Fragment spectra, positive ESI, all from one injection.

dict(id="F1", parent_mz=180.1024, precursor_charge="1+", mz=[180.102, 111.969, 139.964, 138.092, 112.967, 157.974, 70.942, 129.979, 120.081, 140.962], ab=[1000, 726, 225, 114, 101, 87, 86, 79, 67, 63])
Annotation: Best ion formula, uncertain: C10H14NO2+. Elutes at 3.8 min.

dict(id="F2", parent_mz=409.2569, precursor_charge="1+", mz=[409.257, 105.070, 117.070, 91.054, 133.065, 349.236, 282.222, 343.092, 55.055, 109.101], ab=[1000, 206, 176, 164, 130, 107, 70, 62, 53, 45], annotation=["precursor", "C8H9+", "C9H9+", "C7H7+", "C9H9O+", "C19H34NaO4+ (C2H4O2 lost)", "", "", "C4H7+", "C8H13+"])
Annotation: Likely formula C21H38O6 ([M+Na]+, ion C21H38NaO6+). This scan alone may not settle the call. Estimated probability 0.75. Elutes at 3.8 min.

dict(id="F3", parent_mz=246.2431, precursor_charge="1+", mz=[246.243, 124.087, 88.076, 228.232, 106.086, 102.092, 70.065, 57.070, 229.236, 202.217], ab=[1000, 104, 68, 57, 53, 24, 23, 15, 10, 6], annotation=["precursor", "", "", "C14H30NO+ (H2O lost)", "", "", "", "C4H9+ (C10H23NO2 lost)", "", "C12H28NO+ (C2H4O lost)"])
Annotation: The ion is C14H32NO2+. Estimated probability 1.00. Elutes at 3.8 min.

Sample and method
Species: Homo sapiens
Acquired on: Q Exactive
Preparation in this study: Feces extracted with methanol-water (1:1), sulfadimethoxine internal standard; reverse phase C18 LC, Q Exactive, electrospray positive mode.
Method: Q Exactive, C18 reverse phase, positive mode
Material: feces
Extract: methanol-water (1:1)
Treatment: vegan diet
Material form: aqueous
Data set: NIST Human Fecal Material Standards Positive Polarity
